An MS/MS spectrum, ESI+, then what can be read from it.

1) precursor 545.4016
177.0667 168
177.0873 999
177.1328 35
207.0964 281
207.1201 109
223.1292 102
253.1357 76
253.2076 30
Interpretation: Tentative composition C26H53N6O6+. This scan alone may not settle the call. Retention time: 5.9 min.
Assigned peaks: m/z 207.0964 C7H15N2O5+; m/z 177.0667 C9H9N2O2+

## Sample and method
Source: Salinispora oceanensis
Acquired on: 6520 Quadrupole Time-of-Flight LC/MS
Run details: medium: A1 medium; setting: isolation site: Fiji; strain: CNT_029; time: day 12; extract: ethyl acetate
Title: Salinispora chemotyping project
